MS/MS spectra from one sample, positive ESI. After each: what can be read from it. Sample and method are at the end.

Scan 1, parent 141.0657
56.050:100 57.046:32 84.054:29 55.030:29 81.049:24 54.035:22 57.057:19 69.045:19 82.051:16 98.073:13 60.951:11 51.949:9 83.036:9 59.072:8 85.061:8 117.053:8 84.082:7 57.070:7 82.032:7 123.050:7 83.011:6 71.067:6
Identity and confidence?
Likely formula C6H8N2O2 ([M+H]+, ion C6H9N2O2+). This scan alone may not settle the call. Eluted at 0.5 min.
Peak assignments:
- m/z 55.030 C2H3N2+ loss of C4H6O2
- m/z 56.050 C3H6N+ loss of C3H3NO2
- m/z 57.070 C4H9+ loss of C2N2O2
- m/z 69.045 C3H5N2+ loss of C3H4O2
- m/z 83.011 C4H3O2+ loss of C2H6N2
Possible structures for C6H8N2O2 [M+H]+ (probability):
- 1,3-dimethyluracil, Cn1ccc(=O)n(C)c1=O 0.16
- 3-Methyl-thymine, Cc1cnc(O)n(C)c1=O 0.03
- other 0.81

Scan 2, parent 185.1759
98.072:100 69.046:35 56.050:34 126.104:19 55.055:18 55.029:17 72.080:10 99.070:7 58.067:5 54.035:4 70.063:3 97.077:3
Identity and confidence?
Likely formula C9H20N4 ([M+H]+, ion C9H21N4+). Eluted at 0.3 min.
Peak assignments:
- m/z 54.035 C3H4N+
- m/z 55.029 C2H3N2+
- m/z 55.055 C4H7+
- m/z 56.050 C3H6N+
- m/z 69.046 C3H5N2+
- m/z 72.080 C4H10N+
- m/z 98.072 C4H8N3+ loss of C5H13N

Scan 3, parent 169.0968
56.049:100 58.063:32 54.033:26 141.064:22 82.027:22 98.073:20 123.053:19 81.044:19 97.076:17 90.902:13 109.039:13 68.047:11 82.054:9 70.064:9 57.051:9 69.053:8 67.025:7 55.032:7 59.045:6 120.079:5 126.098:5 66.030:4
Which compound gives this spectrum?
Tentative composition C8H13N2O2+. Another ion of the same compound would help confirm this. Eluted at 0.4 min.
Peak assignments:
- m/z 54.033 C3H4N+
- m/z 56.049 C3H6N+
- m/z 70.064 C4H8N+ loss of C4H5NO2
- m/z 81.044 C4H5N2+ loss of C4H8O2
- m/z 97.076 C5H9N2+ loss of C3H4O2
- m/z 109.039 C5H5N2O+ loss of C3H8O

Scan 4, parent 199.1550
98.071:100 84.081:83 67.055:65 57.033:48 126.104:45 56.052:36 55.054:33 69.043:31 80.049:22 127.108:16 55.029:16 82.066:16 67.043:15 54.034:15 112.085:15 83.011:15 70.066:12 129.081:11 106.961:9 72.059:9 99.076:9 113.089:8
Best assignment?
Low-mass fragments fit 84.081 C5H10N+, 82.066 C5H8N+, 70.066 C4H8N+, 55.029 C2H3N2+, 54.034 C3H4N+. Formula candidates: C9H19N4O+, score 0.33. Eluted at 0.4 min.

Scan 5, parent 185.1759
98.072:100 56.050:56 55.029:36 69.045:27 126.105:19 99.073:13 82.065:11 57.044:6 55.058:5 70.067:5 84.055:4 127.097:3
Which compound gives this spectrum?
Likely formula C9H20N4 ([M+H]+, ion C9H21N4+). Eluted at 0.3 min.
Peak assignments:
- m/z 55.029 C2H3N2+
- m/z 56.050 C3H6N+
- m/z 57.044 C2H5N2+
- m/z 69.045 C3H5N2+
- m/z 82.065 C5H8N+
- m/z 84.055 C3H6N3+
- m/z 98.072 C4H8N3+ loss of C5H13N

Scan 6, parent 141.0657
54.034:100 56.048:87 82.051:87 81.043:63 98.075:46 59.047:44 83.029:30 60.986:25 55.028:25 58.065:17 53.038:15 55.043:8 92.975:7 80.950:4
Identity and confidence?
Likely formula C6H8N2O2 ([M+H]+, ion C6H9N2O2+). Much of the strong signal is not assigned to this ion. Eluted at 0.3 min.

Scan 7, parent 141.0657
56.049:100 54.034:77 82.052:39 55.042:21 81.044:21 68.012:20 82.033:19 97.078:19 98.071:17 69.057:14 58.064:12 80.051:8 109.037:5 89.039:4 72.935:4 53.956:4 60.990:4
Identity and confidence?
Likely formula C6H8N2O2 ([M+H]+, ion C6H9N2O2+). Eluted at 0.4 min.
Peak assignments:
- m/z 54.034 C3H4N+ loss of C3H5NO2
- m/z 56.049 C3H6N+ loss of C3H3NO2
- m/z 58.064 C3H8N+ loss of C3HNO2
- m/z 68.012 C3H2NO+ loss of C3H7NO
- m/z 80.051 C5H6N+ loss of CH3NO2
- m/z 81.044 C4H5N2+ loss of C2H4O2

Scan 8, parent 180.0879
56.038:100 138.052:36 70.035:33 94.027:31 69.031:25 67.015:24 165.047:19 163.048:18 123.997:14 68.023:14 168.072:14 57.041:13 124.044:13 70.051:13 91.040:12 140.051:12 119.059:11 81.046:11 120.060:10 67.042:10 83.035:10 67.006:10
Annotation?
Ion formula C7H10N5O+; adduct and structure open. This scan alone may not settle the call. Eluted at 0.4 min.
Possible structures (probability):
- 2-amino-8,9-dimethyl-1,7-dihydropurin-9-ium-6-one, Cc1[nH]c2c(=O)[nH]c(N)nc2[n+]1C as [M+H]+ 0.38
- 5-amino-1,3-dimethyl-6H-pyrazolo[4,5-d]pyrimidin-7-one, Cc1nn(C)c2c(=O)[nH]c(N)nc12 as [M+H]+ 0.05
- other 0.57

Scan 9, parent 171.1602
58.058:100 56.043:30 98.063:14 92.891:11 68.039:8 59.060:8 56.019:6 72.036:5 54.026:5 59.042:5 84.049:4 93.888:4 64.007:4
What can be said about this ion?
Ion formula C8H19N4+; adduct and structure open. This scan alone may not settle the call. Much of the strong signal is not assigned to this ion. Eluted at 0.4 min.

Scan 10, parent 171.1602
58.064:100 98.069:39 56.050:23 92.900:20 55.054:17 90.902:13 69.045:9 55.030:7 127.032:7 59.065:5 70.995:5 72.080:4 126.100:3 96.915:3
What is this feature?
Tentative composition C8H19N4+. Another ion of the same compound would help confirm this. Eluted at 0.4 min.
Peak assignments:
- m/z 55.030 C2H3N2+
- m/z 55.054 C4H7+
- m/z 56.050 C3H6N+
- m/z 58.064 C3H8N+
- m/z 69.045 C3H5N2+
- m/z 72.080 C4H10N+ loss of C4H9N3

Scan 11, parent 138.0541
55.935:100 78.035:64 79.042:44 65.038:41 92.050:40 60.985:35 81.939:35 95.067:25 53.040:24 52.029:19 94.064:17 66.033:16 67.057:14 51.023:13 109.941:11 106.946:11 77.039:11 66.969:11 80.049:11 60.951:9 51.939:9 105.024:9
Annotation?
Ion formula C7H8NO2+; adduct and structure open. Much of the strong signal is not assigned to this ion. Eluted at 0.2 min.

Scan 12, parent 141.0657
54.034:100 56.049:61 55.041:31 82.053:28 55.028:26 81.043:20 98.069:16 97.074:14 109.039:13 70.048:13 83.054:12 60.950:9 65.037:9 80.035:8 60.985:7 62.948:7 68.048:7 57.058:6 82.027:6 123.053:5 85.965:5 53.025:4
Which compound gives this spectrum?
Likely formula C6H8N2O2 ([M+H]+, ion C6H9N2O2+). Eluted at 0.4 min.
Peak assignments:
- m/z 54.034 C3H4N+ loss of C3H5NO2
- m/z 55.028 C2H3N2+ loss of C4H6O2
- m/z 56.049 C3H6N+ loss of C3H3NO2
- m/z 68.048 C4H6N+ loss of C2H3NO2
- m/z 109.039 C5H5N2O+ loss of CH4O

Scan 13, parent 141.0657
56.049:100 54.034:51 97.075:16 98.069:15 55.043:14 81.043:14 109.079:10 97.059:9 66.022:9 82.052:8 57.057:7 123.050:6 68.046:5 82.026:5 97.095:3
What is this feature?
Likely formula C6H8N2O2 ([M+H]+, ion C6H9N2O2+). Eluted at 0.3 min.
Peak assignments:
- m/z 54.034 C3H4N+ loss of C3H5NO2
- m/z 56.049 C3H6N+ loss of C3H3NO2
- m/z 97.075 C5H9N2+ loss of CO2

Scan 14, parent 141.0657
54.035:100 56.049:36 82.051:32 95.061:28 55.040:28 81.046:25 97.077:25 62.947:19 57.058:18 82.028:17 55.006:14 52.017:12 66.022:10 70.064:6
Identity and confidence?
Likely formula C6H8N2O2 ([M+H]+, ion C6H9N2O2+). Eluted at 0.3 min.
Peak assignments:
- m/z 52.017 C3H2N+ loss of C3H7NO2
- m/z 54.035 C3H4N+ loss of C3H5NO2
- m/z 56.049 C3H6N+ loss of C3H3NO2
- m/z 70.064 C4H8N+ loss of C2HNO2
- m/z 81.046 C4H5N2+ loss of C2H4O2
- m/z 82.028 C4H4NO+ loss of C2H5NO
- m/z 95.061 C5H7N2+ loss of CH2O2
- m/z 97.077 C5H9N2+ loss of CO2

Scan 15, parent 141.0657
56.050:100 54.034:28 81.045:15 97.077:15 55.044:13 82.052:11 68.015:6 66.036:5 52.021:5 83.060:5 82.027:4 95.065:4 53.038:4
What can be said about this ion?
Likely formula C6H8N2O2 ([M+H]+, ion C6H9N2O2+). Eluted at 0.3 min.
Peak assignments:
- m/z 54.034 C3H4N+ loss of C3H5NO2
- m/z 56.050 C3H6N+ loss of C3H3NO2
- m/z 81.045 C4H5N2+ loss of C2H4O2
- m/z 82.027 C4H4NO+ loss of C2H5NO
- m/z 83.060 C4H7N2+ loss of C2H2O2
- m/z 97.077 C5H9N2+ loss of CO2

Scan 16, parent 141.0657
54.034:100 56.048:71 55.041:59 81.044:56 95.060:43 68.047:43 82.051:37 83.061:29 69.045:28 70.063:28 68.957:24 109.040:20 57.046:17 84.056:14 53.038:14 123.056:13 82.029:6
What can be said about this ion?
Likely formula C6H8N2O2 ([M+H]+, ion C6H9N2O2+). Eluted at 0.3 min.
Peak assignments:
- m/z 53.038 C4H5+ loss of C2H4N2O2
- m/z 54.034 C3H4N+ loss of C3H5NO2
- m/z 56.048 C3H6N+ loss of C3H3NO2
- m/z 69.045 C3H5N2+ loss of C3H4O2
- m/z 81.044 C4H5N2+ loss of C2H4O2
- m/z 82.029 C4H4NO+ loss of C2H5NO
- m/z 83.061 C4H7N2+ loss of C2H2O2
- m/z 95.060 C5H7N2+ loss of CH2O2
- m/z 109.040 C5H5N2O+ loss of CH4O
- m/z 123.056 C6H7N2O+ loss of H2O
Possible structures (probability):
- 1,3-dimethylimidazol-1-ium-2-carboxylic acid, Cn1cc[n+](C)c1C(=O)[O-] as [M+H]+ 0.09
- Norzooanemonin, Cn1c[n+](C)cc1C(=O)O as [M]+ 0.07
- other 0.84

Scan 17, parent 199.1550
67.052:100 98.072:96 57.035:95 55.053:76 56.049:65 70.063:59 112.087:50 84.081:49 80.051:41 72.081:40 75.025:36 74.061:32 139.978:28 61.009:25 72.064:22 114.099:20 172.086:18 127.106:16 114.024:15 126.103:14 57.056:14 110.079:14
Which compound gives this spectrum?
Low-mass fragments fit 84.081 C5H10N+, 74.061 C3H8NO+, 72.081 C4H10N+, 56.049 C3H6N+. Eluted at 0.4 min.

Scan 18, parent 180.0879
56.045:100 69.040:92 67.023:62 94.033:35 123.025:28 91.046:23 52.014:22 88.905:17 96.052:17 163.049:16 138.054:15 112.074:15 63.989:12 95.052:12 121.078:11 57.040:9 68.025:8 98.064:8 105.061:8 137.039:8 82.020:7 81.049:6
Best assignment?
Ion formula C7H10N5O+; adduct and structure open. This scan alone may not settle the call. Much of the strong signal is not assigned to this ion. Eluted at 0.4 min.

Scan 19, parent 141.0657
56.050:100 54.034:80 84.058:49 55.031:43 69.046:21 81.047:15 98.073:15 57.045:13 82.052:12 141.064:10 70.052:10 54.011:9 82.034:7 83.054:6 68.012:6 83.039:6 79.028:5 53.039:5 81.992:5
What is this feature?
Likely formula C6H8N2O2 ([M+H]+, ion C6H9N2O2+). This scan alone may not settle the call. Eluted at 0.5 min.
Peak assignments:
- m/z 53.039 C4H5+ loss of C2H4N2O2
- m/z 54.034 C3H4N+ loss of C3H5NO2
- m/z 56.050 C3H6N+ loss of C3H3NO2
- m/z 57.045 C2H5N2+ loss of C4H4O2
- m/z 68.012 C3H2NO+ loss of C3H7NO
- m/z 69.046 C3H5N2+ loss of C3H4O2
- m/z 79.028 C4H3N2+ loss of C2H6O2
- m/z 81.992 C3NO2+ loss of C3H9N

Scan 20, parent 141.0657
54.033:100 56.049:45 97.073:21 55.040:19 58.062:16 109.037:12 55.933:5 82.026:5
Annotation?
Likely formula C6H8N2O2 ([M+H]+, ion C6H9N2O2+). This scan alone may not settle the call. Eluted at 0.4 min.
Peak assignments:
- m/z 54.033 C3H4N+ loss of C3H5NO2
- m/z 56.049 C3H6N+ loss of C3H3NO2
Possible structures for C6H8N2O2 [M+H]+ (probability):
- 1,3-dimethyluracil, Cn1ccc(=O)n(C)c1=O 0.14
- gaboxadol, Oc1noc2c1CCNC2 0.06
- other 0.80

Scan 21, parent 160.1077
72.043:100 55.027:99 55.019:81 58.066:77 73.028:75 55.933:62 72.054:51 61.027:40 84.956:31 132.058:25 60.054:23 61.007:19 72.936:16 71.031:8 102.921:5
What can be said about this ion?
Tentative composition C6H14N3O2+. Eluted at 0.4 min.
Peak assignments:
- m/z 55.019 C3H3O+
- m/z 58.066 C3H8N+
- m/z 73.028 C3H5O2+ loss of C3H9N3

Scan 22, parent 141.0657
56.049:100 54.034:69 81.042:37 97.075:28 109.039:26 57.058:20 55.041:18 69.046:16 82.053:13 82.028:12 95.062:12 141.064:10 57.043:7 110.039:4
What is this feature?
Likely formula C6H8N2O2 ([M+H]+, ion C6H9N2O2+). Eluted at 0.3 min.
Peak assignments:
- m/z 54.034 C3H4N+ loss of C3H5NO2
- m/z 56.049 C3H6N+ loss of C3H3NO2
- m/z 57.043 C2H5N2+ loss of C4H4O2
- m/z 69.046 C3H5N2+ loss of C3H4O2
- m/z 82.028 C4H4NO+ loss of C2H5NO
- m/z 97.075 C5H9N2+ loss of CO2
- m/z 109.039 C5H5N2O+ loss of CH4O
- m/z 141.064 C6H9N2O2+ (precursor)

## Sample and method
Species named by the depositors: Marine sponges, algae and tunicates
Study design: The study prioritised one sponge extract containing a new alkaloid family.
Sample: material: marine sponge n-BuOH extract; method: UPLC-QTOF MS/MS, Agilent 6545; extract: n-BuOH partition of EtOH extract
Study: Marine Specimens Lab
